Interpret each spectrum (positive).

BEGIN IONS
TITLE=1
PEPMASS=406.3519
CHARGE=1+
57.0697 12 C4H9+
58.0651 4 C3H8N+
70.0651 30 C4H8N+
71.0854 3 C5H11+
72.0806 4 C4H10N+
84.0807 4 C5H10N+
86.0966 4 C5H12N+
88.0753 7 C4H10NO+
89.0595 2
102.0908 2
103.9482 1
114.0913 2
132.1017 10 C6H14NO2+
146.1174 9 C7H16NO2+
176.1268 2
190.1439 2 C9H20NO3+
212.2378 3 C14H30N+
238.2534 2
256.2633 11 C16H34NO+
300.2892 54 C18H38NO2+
344.3157 28 C20H42NO3+ loss of C2H6O2
406.3520 100 C22H48NO5+ precursor
END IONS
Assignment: Tentatively CCCCCCCCCCCCN(CCOCCO)CCOCCOCCO or a related isomer (C22H47NO5, [M+H]+). Eluted at 0.9 min. Collision energy 50.
Ranked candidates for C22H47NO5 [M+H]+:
  CCCCCCCCCCCCN(CCOCCO)CCOCCOCCO (70%)
  CCCCCCCCCCCCN(CCO)CCOCCOCCOCCO (3%)
  not listed (27%)

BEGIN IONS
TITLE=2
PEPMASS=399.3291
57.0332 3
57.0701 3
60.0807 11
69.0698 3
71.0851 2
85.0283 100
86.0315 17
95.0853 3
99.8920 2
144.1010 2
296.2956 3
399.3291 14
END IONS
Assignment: Composition C23H44NO4+; not identified further. The selected precursor is its M+1 isotope peak. Eluted at 0.9 min. Collision energy 50.

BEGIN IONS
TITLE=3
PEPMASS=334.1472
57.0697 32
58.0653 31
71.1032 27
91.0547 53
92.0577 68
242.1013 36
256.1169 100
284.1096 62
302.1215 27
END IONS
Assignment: Tentative composition C17H21N2O5+. The selected precursor is its M+1 isotope peak. Eluted at 0.9 min. Collision energy 50.

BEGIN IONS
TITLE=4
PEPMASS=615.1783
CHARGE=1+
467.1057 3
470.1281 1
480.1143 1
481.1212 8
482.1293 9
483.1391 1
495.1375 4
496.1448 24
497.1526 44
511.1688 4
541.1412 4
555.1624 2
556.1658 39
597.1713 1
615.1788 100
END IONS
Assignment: Formula candidates: C27H32N2NaO13+ (92% of fragment height). The first would be C27H32N2O13 as [M+Na]+. If C27H32N2NaO13+: fragment formulas: 541.1412 C24H26N2NaO11+, 511.1688 C24H28N2NaO9+, 497.1526 C23H26N2NaO9+, 496.1448 C22H26NO12+, 495.1375 C23H24N2NaO9+, 482.1293 C21H24NO12+, 481.1212 C22H22N2NaO9+, 467.1057 C21H20N2NaO9+. Eluted at 0.9 min. Collision energy 50.

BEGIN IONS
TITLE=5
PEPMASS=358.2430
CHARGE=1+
59.0491 74 C3H7O+
60.0807 15
85.0283 100 C4H5O2+
89.0596 65 C4H9O2+
103.0391 36 C4H7O3+
103.0756 30 C5H11O2+
133.0861 27 C6H13O3+
314.9526 10
END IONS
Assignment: Tentatively COCCOCCOCCOCCOCCOCCOCCO (C15H32O8, [M+NH4]+). Likely class: Organooxygen compounds. Eluted at 0.9 min. Collision energy 50.
Ranked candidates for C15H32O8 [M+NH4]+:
  COCCOCCOCCOCCOCCOCCOCCO (64%)
  not listed (36%)

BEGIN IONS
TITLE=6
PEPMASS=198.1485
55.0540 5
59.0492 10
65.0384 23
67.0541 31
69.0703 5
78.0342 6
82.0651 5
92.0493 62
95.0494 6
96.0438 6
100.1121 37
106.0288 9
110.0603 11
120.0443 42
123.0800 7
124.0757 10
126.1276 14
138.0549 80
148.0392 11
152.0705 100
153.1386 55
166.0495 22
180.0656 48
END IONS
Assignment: Tentative composition C11H20NO2+. This scan alone may not settle the call. Much of the strong signal is not assigned to this ion. The spectrum may be mixed. Eluted at 0.9 min. Collision energy 50.

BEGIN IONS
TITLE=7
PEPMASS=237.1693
59.0492 100 C3H7O+
87.0439 59 C4H7O2+
97.9867 44
180.1170 44
END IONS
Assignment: Tentative composition C11H25O5+. Eluted at 0.9 min. Collision energy 50.

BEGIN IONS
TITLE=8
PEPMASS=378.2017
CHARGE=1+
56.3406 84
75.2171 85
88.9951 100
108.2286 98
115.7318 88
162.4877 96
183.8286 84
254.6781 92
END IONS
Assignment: Tentative composition C19H28N3O5+. This ion alone may not settle the call. Much of the strong signal is not assigned to this ion. Eluted at 0.9 min. Collision energy 50.

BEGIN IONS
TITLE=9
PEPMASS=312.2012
85.0281 100 C4H5O2+
87.0441 42 C4H7O2+
89.0596 36 C4H9O2+
END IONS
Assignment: Tentative composition C13H30NO7+. This scan alone may not settle the call. Eluted at 0.9 min. Collision energy 50.

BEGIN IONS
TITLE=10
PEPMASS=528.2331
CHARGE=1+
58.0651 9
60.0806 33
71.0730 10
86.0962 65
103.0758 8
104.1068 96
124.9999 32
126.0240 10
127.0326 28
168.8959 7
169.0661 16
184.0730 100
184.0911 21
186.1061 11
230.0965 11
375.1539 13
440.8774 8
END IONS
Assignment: Fragments with one fitting formula: 104.1068 C5H14NO+, 86.0962 C5H12N+, 60.0806 C3H10N+, 58.0651 C3H8N+. Eluted at 0.9 min. Collision energy 50.

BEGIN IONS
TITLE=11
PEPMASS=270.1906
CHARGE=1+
59.0490 100 C3H7O+
89.0592 73 C4H9O2+
103.0757 66 C5H11O2+ from *CCOCCOC
133.9523 45
END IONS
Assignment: [M+NH4]+ of C11H24O6, probably 2,5,8,11,14-Pentaoxahexadecan-16-ol, COCCOCCOCCOCCOCCO. Eluted at 0.9 min. Collision energy 50.
Ranked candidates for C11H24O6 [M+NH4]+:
  2,5,8,11,14-Pentaoxahexadecan-16-ol, COCCOCCOCCOCCOCCO (90%)
  not listed (10%)

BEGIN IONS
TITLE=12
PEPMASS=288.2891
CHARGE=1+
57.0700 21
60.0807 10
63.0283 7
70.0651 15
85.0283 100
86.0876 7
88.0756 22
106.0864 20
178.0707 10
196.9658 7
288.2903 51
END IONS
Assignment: Composition C17H38NO2+; not identified further. The spectrum may be mixed. Eluted at 0.9 min. Collision energy 50.

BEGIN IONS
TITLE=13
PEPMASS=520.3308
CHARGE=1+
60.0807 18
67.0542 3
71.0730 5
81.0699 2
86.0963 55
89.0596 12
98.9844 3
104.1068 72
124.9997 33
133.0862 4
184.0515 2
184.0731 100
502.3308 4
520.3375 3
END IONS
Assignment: Fragments with one fitting formula: 104.1068 C5H14NO+, 89.0596 C4H9O2+, 86.0963 C5H12N+, 60.0807 C3H10N+. The spectrum may be mixed. Eluted at 0.9 min. Collision energy 50.

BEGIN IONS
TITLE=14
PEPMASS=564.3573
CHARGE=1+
86.0969 35
87.0440 24 C4H7O2+
89.0598 100 C4H9O2+
104.1066 36
133.0863 31 C6H13O3+
133.8413 19
356.1166 19
457.8943 20
END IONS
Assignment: Tentative composition C24H54NO13+. Likely class: Organooxygen compounds. Eluted at 0.9 min. Collision energy 50.

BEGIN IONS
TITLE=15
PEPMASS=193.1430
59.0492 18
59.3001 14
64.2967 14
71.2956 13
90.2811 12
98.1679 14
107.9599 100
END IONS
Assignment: Composition C9H21O4+; not identified further. This scan alone may not settle the call. Much of the strong signal is not assigned to this ion. Eluted at 0.9 min. Collision energy 50.

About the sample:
Organism: Homo sapiens (uninfected)
Mass spectrometer: Thermo Orbitrap Exploris 240
Treatment: vehicle (DMSO)
Material: red blood cells
Time: 12 h
Health: uninfected
Run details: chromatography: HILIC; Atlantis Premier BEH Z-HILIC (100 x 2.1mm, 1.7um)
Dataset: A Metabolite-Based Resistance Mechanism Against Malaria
